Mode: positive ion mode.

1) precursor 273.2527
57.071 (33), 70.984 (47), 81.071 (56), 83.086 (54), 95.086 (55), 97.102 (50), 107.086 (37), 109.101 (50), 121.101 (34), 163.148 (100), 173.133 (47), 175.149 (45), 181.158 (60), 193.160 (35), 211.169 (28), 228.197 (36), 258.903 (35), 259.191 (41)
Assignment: Losses from the precursor: C2H7N to 228.197. Small ions: 97.102 C7H13+, 83.086 C6H11+. RT 777 s. CE 30.

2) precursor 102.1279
57.071 (1, C4H9+ (loss of C2H7N)), 58.066 (5, C3H8N+ (loss of C3H8)), 70.896 (1), 72.082 (2, C4H10N+ (loss of C2H6)), 74.097 (13, C4H12N+ (loss of C2H4)), 87.068 (1), 102.129 (100, C6H16N+ (precursor))
Assignment: Likely Triethylamine, CCN(CC)CC (C6H15N, [M+H]+). (p = 0.77). RT 778 s. CE 30.
Structure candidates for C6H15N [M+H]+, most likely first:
Triethylamine, CCN(CC)CC 0.77
something else 0.23

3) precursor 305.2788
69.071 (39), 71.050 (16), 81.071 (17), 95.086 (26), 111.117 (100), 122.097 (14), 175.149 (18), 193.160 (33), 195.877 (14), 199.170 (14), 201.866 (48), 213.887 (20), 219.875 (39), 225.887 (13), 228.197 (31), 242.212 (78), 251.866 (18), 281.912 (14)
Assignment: Small ions: 95.086 C7H11+, 81.071 C6H9+, 71.050 C4H7O+, 69.071 C5H9+. RT 778 s. CE 30.

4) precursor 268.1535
55.055 (6, C4H7+), 57.071 (15, C4H9+), 67.055 (10, C5H7+), 69.071 (11, C5H9+), 71.086 (7, C5H11+), 81.071 (22, C6H9+), 83.086 (13, C6H11+), 85.065 (7, C5H9O+), 95.086 (23, C7H11+), 97.102 (11, C7H13+), 109.101 (22, C8H13+), 119.087 (6, C9H11+), 121.101 (8, C9H13+), 123.080 (13, C8H11O+), 135.118 (5, C10H15+), 136.062 (100), 137.096 (6, C9H13O+), 151.149 (5, C11H19+)
Assignment: Tentative composition C14H22NO4+. (p = 0.63). RT 778 s. CE 30.

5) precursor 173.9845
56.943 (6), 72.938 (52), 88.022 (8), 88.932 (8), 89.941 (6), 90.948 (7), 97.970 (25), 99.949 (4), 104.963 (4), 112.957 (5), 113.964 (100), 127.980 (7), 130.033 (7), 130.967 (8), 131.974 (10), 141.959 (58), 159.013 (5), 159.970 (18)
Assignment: Likely inorganic or metal-containing ion. (p = 0.80). RT 779 s. CE 30.

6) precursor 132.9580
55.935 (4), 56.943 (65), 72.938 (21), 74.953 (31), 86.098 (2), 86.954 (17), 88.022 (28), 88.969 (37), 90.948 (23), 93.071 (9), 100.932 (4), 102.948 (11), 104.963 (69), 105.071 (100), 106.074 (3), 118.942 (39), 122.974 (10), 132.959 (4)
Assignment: Likely inorganic or metal-containing ion. (p = 0.80). RT 779 s. CE 30.

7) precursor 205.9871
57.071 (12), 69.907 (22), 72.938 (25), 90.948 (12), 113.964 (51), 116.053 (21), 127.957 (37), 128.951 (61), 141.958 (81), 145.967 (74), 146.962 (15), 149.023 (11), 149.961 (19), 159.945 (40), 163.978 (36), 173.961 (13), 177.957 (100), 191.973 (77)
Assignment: Likely inorganic or metal-containing ion. (p = 0.80). RT 779 s. CE 30.

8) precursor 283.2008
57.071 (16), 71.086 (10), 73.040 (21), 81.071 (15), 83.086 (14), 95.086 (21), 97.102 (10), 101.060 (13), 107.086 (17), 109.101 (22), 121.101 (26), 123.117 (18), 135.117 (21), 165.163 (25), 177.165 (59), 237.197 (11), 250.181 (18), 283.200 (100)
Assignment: Losses from the precursor: CH2O2 to 237.197. Small ions: 135.117 C10H15+, 123.117 C9H15+, 109.101 C8H13+, 107.086 C8H11+, 101.060 C5H9O2+, 97.102 C7H13+, 95.086 C7H11+, 83.086 C6H11+, 81.071 C6H9+, 73.040 C2H5N2O+, 71.086 C5H11+. RT 779 s. CE 30.

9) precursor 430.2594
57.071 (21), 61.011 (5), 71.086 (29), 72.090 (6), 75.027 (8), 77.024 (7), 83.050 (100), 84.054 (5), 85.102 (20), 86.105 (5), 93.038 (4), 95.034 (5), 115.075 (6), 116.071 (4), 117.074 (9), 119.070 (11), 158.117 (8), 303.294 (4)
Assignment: Likely multiply charged ion. This ion alone may not settle the call. (p = 0.90) The spectrum may be mixed. RT 780 s. CE 30.

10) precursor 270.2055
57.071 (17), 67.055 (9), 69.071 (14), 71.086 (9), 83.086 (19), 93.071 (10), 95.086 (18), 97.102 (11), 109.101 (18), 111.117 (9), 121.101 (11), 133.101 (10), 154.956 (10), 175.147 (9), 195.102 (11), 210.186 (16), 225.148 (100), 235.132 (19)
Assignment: The ion is C15H28NO3+. This ion alone may not settle the call. RT 780 s. CE 30.

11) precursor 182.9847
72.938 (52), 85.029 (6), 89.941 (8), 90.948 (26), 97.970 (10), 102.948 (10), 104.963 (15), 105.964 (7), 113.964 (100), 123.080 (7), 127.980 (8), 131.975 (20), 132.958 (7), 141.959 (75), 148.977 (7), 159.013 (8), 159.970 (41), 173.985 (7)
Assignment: Likely inorganic or metal-containing ion. (p = 0.80). RT 780 s. CE 30.

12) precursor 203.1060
69.071 (4, C5H9+), 83.086 (5, C6H11+), 95.086 (3), 121.101 (4), 126.955 (5), 138.055 (5), 143.972 (3), 147.118 (4), 158.155 (4), 161.097 (10, C11H13O+ (loss of C2H2O)), 161.983 (3), 167.086 (100, C13H11+ (loss of 2 H2O)), 168.088 (7), 169.085 (3), 185.095 (66), 186.100 (4), 189.115 (3), 203.106 (26, C13H15O2+ (precursor))
Assignment: Likely formula C13H14O2 ([M+H]+, ion C13H15O2+). (p = 0.74). RT 781 s. CE 30.

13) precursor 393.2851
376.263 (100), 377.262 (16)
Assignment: Tentative composition C21H37N4O3+. This ion alone may not settle the call. RT 782 s. CE 30.

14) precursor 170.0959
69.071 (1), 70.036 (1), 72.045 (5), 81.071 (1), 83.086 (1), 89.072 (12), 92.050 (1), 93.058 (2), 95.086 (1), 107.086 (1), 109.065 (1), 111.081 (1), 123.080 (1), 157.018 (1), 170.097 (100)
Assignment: The ion is C12H12N+. May be an in-source fragment. RT 783 s. CE 30.

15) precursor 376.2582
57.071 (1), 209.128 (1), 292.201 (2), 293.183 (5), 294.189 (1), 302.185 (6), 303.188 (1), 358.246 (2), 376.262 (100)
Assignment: Tentative composition C21H34N3O3+. This spectrum alone may not be enough to confirm it. RT 783 s. CE 30.

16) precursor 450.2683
74.097 (100, C4H12N+), 75.100 (6), 125.097 (2), 171.103 (2), 189.112 (5, C9H17O4+), 227.128 (8, C12H19O4+), 245.138 (11), 376.263 (43), 377.262 (1), 397.225 (2), 415.232 (2)
Assignment: Tentative composition C21H40NO9+. (p = 0.51). RT 783 s. CE 30.

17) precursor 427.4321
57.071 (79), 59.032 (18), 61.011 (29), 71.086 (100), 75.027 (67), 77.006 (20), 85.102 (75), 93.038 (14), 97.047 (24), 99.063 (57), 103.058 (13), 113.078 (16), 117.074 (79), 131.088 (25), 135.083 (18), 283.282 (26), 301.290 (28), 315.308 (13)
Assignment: Small ions: 85.102 C6H13+, 71.086 C5H11+. RT 783 s. CE 30.

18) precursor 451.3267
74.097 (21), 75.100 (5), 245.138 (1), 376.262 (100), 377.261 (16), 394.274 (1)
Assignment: Candidate ion formulas, none certain: C24H43N4O4+ (score 0.54, explains 73%). Top candidate: [M+H]+ of C24H42N4O4. Small ions: 74.097 C4H12N+. RT 783 s. CE 30.

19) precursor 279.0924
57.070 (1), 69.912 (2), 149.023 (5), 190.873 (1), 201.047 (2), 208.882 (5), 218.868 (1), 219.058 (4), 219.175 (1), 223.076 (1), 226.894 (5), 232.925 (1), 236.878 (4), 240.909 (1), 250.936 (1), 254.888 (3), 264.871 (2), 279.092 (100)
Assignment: Losses from the precursor: C6H6 to 201.047. Small ions: 57.070 C4H9+. RT 784 s. CE 30.

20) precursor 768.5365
376.262 (100), 377.261 (14, C25H33N2O+), 394.273 (1)
Assignment: Likely CC(C)(C)C(=O)Nc1cc(NC(=O)C(C)(C)C)cc(NC(=O)C(C)(C)C)c1 (C21H33N3O3, [2M+NH4]+). This ion alone may not settle the call. (p = 0.70). RT 784 s. CE 30.

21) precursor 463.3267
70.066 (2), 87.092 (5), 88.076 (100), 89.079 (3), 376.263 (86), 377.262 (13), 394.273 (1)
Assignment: Candidate ion formulas, none certain: C25H43N4O4+ (score 0.77, explains 95%). Top candidate: [M+H]+ of C25H42N4O4. Under C25H43N4O4+: peaks explained: 88.076 C4H10NO+, 87.092 C4H11N2+. RT 784 s. CE 30.

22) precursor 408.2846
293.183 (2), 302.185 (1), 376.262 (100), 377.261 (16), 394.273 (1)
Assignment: Candidate ion formulas, none certain: C22H38N3O4+ (score 0.62, explains 64%). Top candidate: [M+H]+ of C22H37N3O4. RT 785 s. CE 30.

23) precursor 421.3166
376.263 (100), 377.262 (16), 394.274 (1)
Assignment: Tentative composition C23H41N4O3+. RT 785 s. CE 30.

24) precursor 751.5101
376.262 (100), 377.261 (14, C25H33N2O+), 394.273 (1)
Assignment: Likely CC(C)(C)C(=O)Nc1cc(NC(=O)C(C)(C)C)cc(NC(=O)C(C)(C)C)c1 (C21H33N3O3, [2M+H]+). This ion alone may not settle the call. (p = 0.72). RT 785 s. CE 30.

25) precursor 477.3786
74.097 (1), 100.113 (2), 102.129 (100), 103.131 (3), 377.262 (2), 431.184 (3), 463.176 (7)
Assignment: Candidate ion formulas, none certain: C27H49N4O3+ (score 0.51, explains 63%). Top candidate: [M+H]+ of C27H48N4O3. Small ions: 102.129 C6H16N+. RT 785 s. CE 30.

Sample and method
Source: Homo sapiens
MS platform: Agilent 6545 QTOF
Extract: 80% methanol
Strain: MDA-MB-231
Genotype: control (empty vector)
Material: breast cancer cells
Run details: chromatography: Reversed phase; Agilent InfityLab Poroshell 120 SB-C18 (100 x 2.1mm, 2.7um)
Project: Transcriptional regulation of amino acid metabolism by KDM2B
